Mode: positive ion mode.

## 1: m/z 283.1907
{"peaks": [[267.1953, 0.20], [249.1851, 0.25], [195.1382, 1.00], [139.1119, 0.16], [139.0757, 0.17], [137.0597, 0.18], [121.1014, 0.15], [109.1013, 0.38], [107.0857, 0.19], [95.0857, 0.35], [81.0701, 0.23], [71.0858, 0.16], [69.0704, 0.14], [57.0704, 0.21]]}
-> Likely formula C16H26O4 ([M+H]+, ion C16H27O4+). (p = 0.88). Eluted at 3.9 min.
Peak assignments: 57.0704: C4H9+; 69.0704: C5H9+; 71.0858: C5H11+; 81.0701: C6H9+; 95.0857: C7H11+; 107.0857: C8H11+; 109.1013: C8H13+; 121.1014: C9H13+; 137.0597: C8H9O2+; 139.0757: C8H11O2+; 139.1119: C9H15O+; 195.1382: C12H19O2+

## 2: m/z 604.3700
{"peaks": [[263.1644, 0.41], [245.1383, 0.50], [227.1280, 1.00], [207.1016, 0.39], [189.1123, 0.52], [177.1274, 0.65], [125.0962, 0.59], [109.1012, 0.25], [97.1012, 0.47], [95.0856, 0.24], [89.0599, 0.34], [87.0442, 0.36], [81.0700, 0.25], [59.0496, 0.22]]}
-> Ion formula probably C30H54NO11+. Eluted at 3.9 min.
Peak assignments: 59.0496: C3H7O+; 81.0700: C6H9+; 87.0442: C4H7O2+; 89.0599: C4H9O2+; 95.0856: C7H11+; 97.1012: C7H13+; 109.1012: C8H13+; 125.0962: C8H13O+; 177.1274: C12H17O+; 189.1123: C9H17O4+; 207.1016: C12H15O3+; 227.1280: C12H19O4+; 245.1383: C12H21O5+; 263.1644: C16H23O3+

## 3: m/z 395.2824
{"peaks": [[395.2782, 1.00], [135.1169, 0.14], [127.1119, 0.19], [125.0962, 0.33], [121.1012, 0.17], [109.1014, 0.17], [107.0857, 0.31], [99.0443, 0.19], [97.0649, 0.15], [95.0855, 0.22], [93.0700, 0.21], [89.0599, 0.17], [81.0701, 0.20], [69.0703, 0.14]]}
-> Ion formula probably C23H39O5+. A better scan would help confirm this. (p = 0.69). Eluted at 4.0 min.
Peak assignments: 69.0703: C5H9+; 81.0701: C6H9+; 93.0700: C7H9+; 95.0855: C7H11+; 97.0649: C6H9O+; 99.0443: C5H7O2+; 107.0857: C8H11+; 109.1014: C8H13+; 121.1012: C9H13+; 125.0962: C8H13O+; 127.1119: C8H15O+; 135.1169: C10H15+; 395.2782: precursor

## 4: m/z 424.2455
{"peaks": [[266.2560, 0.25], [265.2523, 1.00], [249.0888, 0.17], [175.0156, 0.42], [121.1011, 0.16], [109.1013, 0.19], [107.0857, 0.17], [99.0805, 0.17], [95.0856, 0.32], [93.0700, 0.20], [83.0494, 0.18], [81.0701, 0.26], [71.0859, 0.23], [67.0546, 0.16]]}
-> Ion formula probably C24H35NNaO4+. Another ion of the same compound would help confirm this. (p = 0.61). Eluted at 4.0 min.
Peak assignments: 67.0546: C5H7+; 71.0859: C5H11+; 81.0701: C6H9+; 83.0494: C5H7O+; 93.0700: C7H9+; 95.0856: C7H11+; 99.0805: C6H11O+; 107.0857: C8H11+; 109.1013: C8H13+; 121.1011: C9H13+; 249.0888: C15H14NaO2+; 265.2523: C18H33O+

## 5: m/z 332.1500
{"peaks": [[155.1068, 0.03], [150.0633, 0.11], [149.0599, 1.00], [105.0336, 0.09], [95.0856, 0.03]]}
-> Tentatively Diethylene glycol dibenzoate, O=C(OCCOCCOC(=O)c1ccccc1)c1ccccc1 (C18H18O5, [M+NH4]+). Class: Benzene and substituted derivatives. (p = 0.70). Eluted at 4.0 min.
Chance of each structure for C18H18O5 [M+NH4]+: 70% Diethylene glycol dibenzoate, O=C(OCCOCCOC(=O)c1ccccc1)c1ccccc1; 30% none of these
Peak assignments: 105.0336: C7H5O+; 149.0599: C9H9O2+

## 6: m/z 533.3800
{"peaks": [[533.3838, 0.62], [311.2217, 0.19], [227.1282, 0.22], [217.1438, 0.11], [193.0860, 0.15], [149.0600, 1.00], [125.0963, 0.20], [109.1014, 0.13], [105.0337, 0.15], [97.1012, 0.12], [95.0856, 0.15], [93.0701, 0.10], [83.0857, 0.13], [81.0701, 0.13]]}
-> Formula candidates: C27H53N2O8+, score 0.18. Fragments with one fitting formula: 109.1014 C8H13+, 97.1012 C7H13+, 95.0856 C7H11+, 93.0701 C7H9+, 83.0857 C6H11+, 81.0701 C6H9+. Eluted at 4.0 min.

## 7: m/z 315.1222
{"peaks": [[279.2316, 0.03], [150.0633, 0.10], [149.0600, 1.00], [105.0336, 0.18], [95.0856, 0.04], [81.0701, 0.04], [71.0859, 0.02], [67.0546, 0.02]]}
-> [M+H]+ of C18H18O5, probably Diethylene glycol dibenzoate, O=C(OCCOCCOC(=O)c1ccccc1)c1ccccc1. (p = 0.83). Eluted at 4.0 min.
Chance of each structure for C18H18O5 [M+H]+: 83% Diethylene glycol dibenzoate, O=C(OCCOCCOC(=O)c1ccccc1)c1ccccc1; 17% none of these
Peak assignments: 95.0856: C7H11+; 105.0336: C7H5O+ benzoyl; 149.0600: C9H9O2+ (*CCOC(=O)c1ccccc1)

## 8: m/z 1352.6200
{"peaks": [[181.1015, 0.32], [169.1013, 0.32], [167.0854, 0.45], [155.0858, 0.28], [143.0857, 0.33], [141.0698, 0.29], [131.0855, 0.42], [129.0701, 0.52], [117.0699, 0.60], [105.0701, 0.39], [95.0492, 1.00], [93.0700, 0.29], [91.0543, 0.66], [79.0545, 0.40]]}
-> Fragments with one fitting formula: 169.1013 C13H13+, 155.0858 C12H11+, 143.0857 C11H11+, 141.0698 C11H9+, 131.0855 C10H11+, 129.0701 C10H9+, 117.0699 C9H9+, 105.0701 C8H9+, 93.0700 C7H9+, 91.0543 C7H7+, 79.0545 C6H7+. Often a marker: 91.0543 (benzyl or tropylium); isomers are possible. Eluted at 4.0 min.

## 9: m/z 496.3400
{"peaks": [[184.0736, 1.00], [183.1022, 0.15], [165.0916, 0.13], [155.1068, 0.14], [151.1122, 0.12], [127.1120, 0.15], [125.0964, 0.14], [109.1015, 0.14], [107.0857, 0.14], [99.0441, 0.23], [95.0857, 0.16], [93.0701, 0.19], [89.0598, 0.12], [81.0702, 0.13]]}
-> Ion formula C24H51NO7P+; adduct and structure open. Class: Glycerophospholipids. A better scan would help confirm this. (p = 0.98). Eluted at 4.0 min.
Peak assignments: 81.0702: C6H9+; 93.0701: C7H9+; 95.0857: C7H11+; 99.0441: C5H7O2+; 107.0857: C8H11+; 109.1015: C8H13+; 125.0964: C8H13O+; 127.1120: C8H15O+; 151.1122: C10H15O+; 155.1068: C9H15O2+; 165.0916: C10H13O2+; 183.1022: C10H15O3+; 184.0736: C5H15NO4P+

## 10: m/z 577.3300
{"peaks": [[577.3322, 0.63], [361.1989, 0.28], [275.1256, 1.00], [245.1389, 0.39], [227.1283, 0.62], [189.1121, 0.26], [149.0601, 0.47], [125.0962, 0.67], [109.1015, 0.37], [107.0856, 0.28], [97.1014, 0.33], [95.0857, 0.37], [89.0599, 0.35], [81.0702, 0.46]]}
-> Fragments with one fitting formula: 109.1015 C8H13+, 107.0856 C8H11+, 97.1014 C7H13+, 95.0857 C7H11+, 89.0599 C4H9O2+, 81.0702 C6H9+. Often a marker: 89.0599 (polyethylene glycol unit); isomers are possible. Eluted at 4.0 min.

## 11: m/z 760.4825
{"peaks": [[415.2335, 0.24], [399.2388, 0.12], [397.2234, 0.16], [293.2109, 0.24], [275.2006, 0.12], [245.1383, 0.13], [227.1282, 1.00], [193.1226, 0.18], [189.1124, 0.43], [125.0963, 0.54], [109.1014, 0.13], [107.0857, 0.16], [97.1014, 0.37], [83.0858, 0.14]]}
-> Likely formula C39H66O13 ([M+NH4]+, ion C39H70NO13+). (p = 0.88). Eluted at 4.0 min.
Peak assignments: 83.0858: C6H11+; 97.1014: C7H13+; 107.0857: C8H11+; 109.1014: C8H13+; 125.0963: C8H13O+; 189.1124: C9H17O4+; 193.1226: C12H17O2+; 227.1282: C12H19O4+; 245.1383: C12H21O5+; 275.2006: C18H27O2+; 293.2109: C18H29O3+; 397.2234: C21H33O7+; 399.2388: C21H35O7+; 415.2335: C21H35O8+

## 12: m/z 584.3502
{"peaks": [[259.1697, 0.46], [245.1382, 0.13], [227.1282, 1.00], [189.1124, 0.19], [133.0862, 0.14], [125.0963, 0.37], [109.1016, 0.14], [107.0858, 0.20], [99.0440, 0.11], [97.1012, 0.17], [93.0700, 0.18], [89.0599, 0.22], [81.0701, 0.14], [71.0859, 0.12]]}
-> Fragments with one fitting formula: 109.1016 C8H13+, 107.0858 C8H11+, 97.1012 C7H13+, 93.0700 C7H9+, 89.0599 C4H9O2+, 81.0701 C6H9+, 71.0859 C5H11+. Often a marker: 89.0599 (polyethylene glycol unit); isomers are possible. Eluted at 4.0 min.

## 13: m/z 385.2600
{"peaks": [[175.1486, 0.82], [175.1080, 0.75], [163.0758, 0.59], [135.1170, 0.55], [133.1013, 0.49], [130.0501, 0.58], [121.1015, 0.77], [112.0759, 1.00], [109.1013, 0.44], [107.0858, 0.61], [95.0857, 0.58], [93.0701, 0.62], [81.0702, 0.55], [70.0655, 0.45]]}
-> Fragments with one fitting formula: 135.1170 C10H15+, 133.1013 C10H13+, 130.0501 C5H8NO3+, 121.1015 C9H13+, 109.1013 C8H13+, 107.0858 C8H11+, 95.0857 C7H11+, 93.0701 C7H9+, 81.0702 C6H9+, 70.0655 C4H8N+. Often a marker: 70.0655 (proline immonium); isomers are possible. Eluted at 4.0 min.

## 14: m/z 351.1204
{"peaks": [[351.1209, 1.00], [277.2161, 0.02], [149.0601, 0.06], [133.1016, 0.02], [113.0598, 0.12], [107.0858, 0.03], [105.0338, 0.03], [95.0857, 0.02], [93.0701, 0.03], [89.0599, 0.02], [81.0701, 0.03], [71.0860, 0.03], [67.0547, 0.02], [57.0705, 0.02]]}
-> Tentatively 2-(2-benzoyloxyethoxy)ethyl 4-methylbenzoate, Cc1ccc(C(=O)OCCOCCOC(=O)c2ccccc2)cc1 (C19H20O5, [M+Na]+). Another ion of the same compound would help confirm this. (p = 0.52). Eluted at 4.0 min.
Peak assignments: 57.0705: C4H9+; 67.0547: C5H7+; 71.0860: C5H11+; 81.0701: C6H9+; 93.0701: C7H9+; 95.0857: C7H11+; 105.0338: C7H5O+; 107.0858: C8H11+; 113.0598: C6H9O2+; 133.1016: C10H13+; 149.0601: C9H9O2+; 351.1209: precursor

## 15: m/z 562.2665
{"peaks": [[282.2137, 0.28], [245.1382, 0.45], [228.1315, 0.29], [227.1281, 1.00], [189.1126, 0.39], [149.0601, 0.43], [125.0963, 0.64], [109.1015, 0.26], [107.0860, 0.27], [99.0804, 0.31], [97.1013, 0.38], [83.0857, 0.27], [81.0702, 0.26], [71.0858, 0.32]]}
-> Ion formula probably C29H40NO10+. (p = 0.57). Eluted at 4.0 min.
Peak assignments: 71.0858: C5H11+; 81.0702: C6H9+; 83.0857: C6H11+; 97.1013: C7H13+; 99.0804: C6H11O+; 107.0860: C8H11+; 109.1015: C8H13+; 125.0963: C8H13O+; 149.0601: C9H9O2+; 189.1126: C9H17O4+; 227.1281: C12H19O4+; 245.1382: C12H21O5+

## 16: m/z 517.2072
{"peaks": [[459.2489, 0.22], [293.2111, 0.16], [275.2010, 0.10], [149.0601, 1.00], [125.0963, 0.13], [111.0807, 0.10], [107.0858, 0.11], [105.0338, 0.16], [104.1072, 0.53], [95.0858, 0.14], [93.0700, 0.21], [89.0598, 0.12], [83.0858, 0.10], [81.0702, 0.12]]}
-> Ion formula probably C27H33O10+. (p = 0.64). Eluted at 4.0 min.
Chance of each structure for C27H32O10 [M+H]+: 11% O=C(CCCC(=O)OCCOCCOC(=O)c1ccccc1)OCCOCCOC(=O)c1ccccc1 (in silico); 89% none of these
Peak assignments: 81.0702: C6H9+; 83.0858: C6H11+; 89.0598: C4H9O2+; 93.0700: C7H9+; 95.0858: C7H11+; 105.0338: C7H5O+; 107.0858: C8H11+; 111.0807: C7H11O+; 125.0963: C8H13O+; 149.0601: C9H9O2+; 275.2010: C18H27O2+

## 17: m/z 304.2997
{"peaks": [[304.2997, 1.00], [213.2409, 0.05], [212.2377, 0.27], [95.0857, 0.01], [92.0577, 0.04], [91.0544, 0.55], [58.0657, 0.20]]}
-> [M]+ of C21H38N; a weak lead is Benzododecinium, CCCCCCCCCCCC[N+](C)(C)Cc1ccccc1 or something close to it. Class: Benzene and substituted derivatives. (p = 0.54). Eluted at 4.0 min.
Chance of each structure for C21H38N [M]+: 54% Benzododecinium, CCCCCCCCCCCC[N+](C)(C)Cc1ccccc1; 46% none of these
Peak assignments: 58.0657: C3H8N+; 91.0544: C7H7+; 212.2377: C14H30N+; 304.2997: precursor

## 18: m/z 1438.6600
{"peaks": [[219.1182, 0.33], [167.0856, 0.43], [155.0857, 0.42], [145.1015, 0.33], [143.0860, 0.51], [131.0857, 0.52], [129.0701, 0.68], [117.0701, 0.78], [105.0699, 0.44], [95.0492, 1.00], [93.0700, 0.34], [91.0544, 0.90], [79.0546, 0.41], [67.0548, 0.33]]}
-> Fragments with one fitting formula: 155.0857 C12H11+, 145.1015 C11H13+, 143.0860 C11H11+, 131.0857 C10H11+, 129.0701 C10H9+, 117.0701 C9H9+, 105.0699 C8H9+, 93.0700 C7H9+, 91.0544 C7H7+, 79.0546 C6H7+, 67.0548 C5H7+. Often a marker: 91.0544 (benzyl or tropylium); isomers are possible. Eluted at 4.0 min.

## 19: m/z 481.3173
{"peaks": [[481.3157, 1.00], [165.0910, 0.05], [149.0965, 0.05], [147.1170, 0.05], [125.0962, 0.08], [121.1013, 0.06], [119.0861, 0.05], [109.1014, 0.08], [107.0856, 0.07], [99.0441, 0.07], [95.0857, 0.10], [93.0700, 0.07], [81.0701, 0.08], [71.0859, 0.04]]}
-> Ion formula C27H45O7+; adduct and structure open. A better scan would help confirm this. (p = 0.91). Eluted at 4.0 min.
Peak assignments: 71.0859: C5H11+; 81.0701: C6H9+; 93.0700: C7H9+; 95.0857: C7H11+; 99.0441: C5H7O2+; 107.0856: C8H11+; 109.1014: C8H13+; 119.0861: C9H11+; 121.1013: C9H13+; 125.0962: C8H13O+; 147.1170: C11H15+; 149.0965: C10H13O+; 165.0910: C10H13O2+; 481.3157: precursor

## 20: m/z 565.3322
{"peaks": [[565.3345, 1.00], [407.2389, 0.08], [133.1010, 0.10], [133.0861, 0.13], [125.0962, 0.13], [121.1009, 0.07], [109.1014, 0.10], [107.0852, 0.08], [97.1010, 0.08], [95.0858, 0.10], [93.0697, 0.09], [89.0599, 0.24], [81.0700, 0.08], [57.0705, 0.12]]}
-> Fragments with one fitting formula: 133.1010 C10H13+, 121.1009 C9H13+, 109.1014 C8H13+, 107.0852 C8H11+, 97.1010 C7H13+, 95.0858 C7H11+, 93.0697 C7H9+, 89.0599 C4H9O2+, 81.0700 C6H9+, 57.0705 C4H9+. Often a marker: 89.0599 (polyethylene glycol unit); isomers are possible. Eluted at 4.0 min.

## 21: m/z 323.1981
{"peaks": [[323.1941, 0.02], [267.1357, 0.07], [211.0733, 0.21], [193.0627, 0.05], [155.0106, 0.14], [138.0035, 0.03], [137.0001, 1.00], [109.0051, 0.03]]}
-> [M+H]+ of C15H31O5P, probably butyl 3-dibutoxyphosphorylpropanoate, CCCCOC(=O)CCP(=O)(OCCCC)OCCCC. Class: Organic phosphonic acids and derivatives. (p = 0.73). Eluted at 4.1 min.
Chance of each structure for C15H31O5P [M+H]+: 73% butyl 3-dibutoxyphosphorylpropanoate, CCCCOC(=O)CCP(=O)(OCCCC)OCCCC; 27% none of these
Peak assignments: 137.0001: C3H6O4P+; 155.0106: C3H8O5P+; 193.0627: C7H14O4P+; 211.0733: C7H16O5P+; 267.1357: C11H24O5P+

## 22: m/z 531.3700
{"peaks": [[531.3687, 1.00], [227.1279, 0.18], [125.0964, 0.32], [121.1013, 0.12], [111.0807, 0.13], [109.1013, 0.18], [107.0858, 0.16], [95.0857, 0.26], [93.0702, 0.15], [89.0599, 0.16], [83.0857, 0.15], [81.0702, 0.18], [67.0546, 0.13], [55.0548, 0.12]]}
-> Ion formula probably C32H51O6+. (p = 0.60). Eluted at 4.1 min.
Peak assignments: 55.0548: C4H7+; 67.0546: C5H7+; 81.0702: C6H9+; 83.0857: C6H11+; 93.0702: C7H9+; 95.0857: C7H11+; 107.0858: C8H11+; 109.1013: C8H13+; 111.0807: C7H11O+; 121.1013: C9H13+; 125.0964: C8H13O+; 227.1279: C12H19O4+; 531.3687: precursor

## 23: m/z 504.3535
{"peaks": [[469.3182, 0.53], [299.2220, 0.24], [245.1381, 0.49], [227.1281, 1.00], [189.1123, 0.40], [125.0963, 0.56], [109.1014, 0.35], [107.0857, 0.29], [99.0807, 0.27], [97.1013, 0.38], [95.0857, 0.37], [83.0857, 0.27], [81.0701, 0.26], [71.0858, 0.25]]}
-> Ion formula probably C26H50NO8+. Eluted at 4.1 min.
Peak assignments: 71.0858: C5H11+; 81.0701: C6H9+; 83.0857: C6H11+; 95.0857: C7H11+; 97.1013: C7H13+; 99.0807: C6H11O+; 107.0857: C8H11+; 109.1014: C8H13+; 125.0963: C8H13O+; 189.1123: C9H17O4+; 227.1281: C12H19O4+; 245.1381: C12H21O5+; 299.2220: C17H31O4+; 469.3182: C26H45O7+

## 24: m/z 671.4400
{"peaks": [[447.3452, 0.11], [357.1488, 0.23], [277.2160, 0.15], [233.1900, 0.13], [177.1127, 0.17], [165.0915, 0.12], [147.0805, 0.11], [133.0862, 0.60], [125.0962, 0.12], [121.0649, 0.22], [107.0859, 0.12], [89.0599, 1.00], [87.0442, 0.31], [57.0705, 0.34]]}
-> Formula candidates: C36H63O11+, score 0.12. Fragments with one fitting formula: 107.0859 C8H11+, 89.0599 C4H9O2+, 87.0442 C4H7O2+, 57.0705 C4H9+. Often a marker: 89.0599 (polyethylene glycol unit); isomers are possible. Eluted at 4.1 min.

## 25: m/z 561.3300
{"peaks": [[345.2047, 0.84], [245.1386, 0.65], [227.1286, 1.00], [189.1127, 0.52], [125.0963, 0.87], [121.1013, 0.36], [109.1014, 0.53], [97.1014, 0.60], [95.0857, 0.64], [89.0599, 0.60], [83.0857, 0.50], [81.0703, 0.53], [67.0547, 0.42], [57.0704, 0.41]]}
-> Formula candidates: C28H49O11+, score 0.10. Fragments with one fitting formula: 121.1013 C9H13+, 109.1014 C8H13+, 97.1014 C7H13+, 95.0857 C7H11+, 89.0599 C4H9O2+, 83.0857 C6H11+, 81.0703 C6H9+, 67.0547 C5H7+, 57.0704 C4H9+. Often a marker: 89.0599 (polyethylene glycol unit); isomers are possible. Eluted at 4.1 min.

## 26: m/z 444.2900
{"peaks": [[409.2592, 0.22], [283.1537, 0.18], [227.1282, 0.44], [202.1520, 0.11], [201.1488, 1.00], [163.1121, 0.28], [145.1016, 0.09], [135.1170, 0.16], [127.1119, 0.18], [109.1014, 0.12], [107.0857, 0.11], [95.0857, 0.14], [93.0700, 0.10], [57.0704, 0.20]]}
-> Fragments with one fitting formula: 145.1016 C11H13+, 135.1170 C10H15+, 109.1014 C8H13+, 107.0857 C8H11+, 95.0857 C7H11+, 93.0700 C7H9+, 57.0704 C4H9+. Eluted at 4.1 min.

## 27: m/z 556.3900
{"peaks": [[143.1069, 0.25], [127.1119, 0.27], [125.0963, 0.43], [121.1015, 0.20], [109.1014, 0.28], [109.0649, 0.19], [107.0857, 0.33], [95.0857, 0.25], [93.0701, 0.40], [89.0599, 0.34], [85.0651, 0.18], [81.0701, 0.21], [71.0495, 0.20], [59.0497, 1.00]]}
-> Fragments with one fitting formula: 121.1015 C9H13+, 109.1014 C8H13+, 107.0857 C8H11+, 95.0857 C7H11+, 93.0701 C7H9+, 89.0599 C4H9O2+, 81.0701 C6H9+, 71.0495 C4H7O+, 59.0497 C3H7O+. Often a marker: 89.0599 (polyethylene glycol unit); isomers are possible. Eluted at 4.1 min.

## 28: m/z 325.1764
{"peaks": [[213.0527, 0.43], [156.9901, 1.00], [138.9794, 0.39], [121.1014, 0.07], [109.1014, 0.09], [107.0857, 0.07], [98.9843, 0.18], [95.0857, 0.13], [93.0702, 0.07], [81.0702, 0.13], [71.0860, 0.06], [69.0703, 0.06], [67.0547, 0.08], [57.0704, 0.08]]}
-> Likely formula C14H29O6P ([M+H]+, ion C14H30O6P+). (p = 0.85). Eluted at 4.1 min.
Peak assignments: 57.0704: C4H9+; 67.0547: C5H7+; 69.0703: C5H9+; 71.0860: C5H11+; 81.0702: C6H9+; 93.0702: C7H9+; 95.0857: C7H11+; 98.9843: H4O4P+; 107.0857: C8H11+; 109.1014: C8H13+; 121.1014: C9H13+; 138.9794: C2H4O5P+; 156.9901: C2H6O6P+; 213.0527: C6H14O6P+

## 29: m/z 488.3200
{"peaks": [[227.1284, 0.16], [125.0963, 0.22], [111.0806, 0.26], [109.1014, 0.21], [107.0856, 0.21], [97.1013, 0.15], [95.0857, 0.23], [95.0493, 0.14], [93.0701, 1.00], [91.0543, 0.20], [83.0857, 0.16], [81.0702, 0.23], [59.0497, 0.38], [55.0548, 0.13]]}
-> Formula candidates: C25H46NO8+, score 0.17. Fragments with one fitting formula: 109.1014 C8H13+, 107.0856 C8H11+, 97.1013 C7H13+, 95.0857 C7H11+, 93.0701 C7H9+, 91.0543 C7H7+, 83.0857 C6H11+, 81.0702 C6H9+, 59.0497 C3H7O+, 55.0548 C4H7+. Often a marker: 91.0543 (benzyl or tropylium); isomers are possible. Eluted at 4.1 min.

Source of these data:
Sample origin: Homo sapiens
MS platform: Q Exactive
Study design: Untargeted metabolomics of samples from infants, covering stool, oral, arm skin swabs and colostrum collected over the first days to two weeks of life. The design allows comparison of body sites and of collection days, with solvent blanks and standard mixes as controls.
Sample metadata: method: C18 reverse phase, positive ESI, Q Exactive; extract: ethanol-water (9:1); material: arm skin swab; time: day 8
Keywords: SEED, untargeted metabolomics, fecal
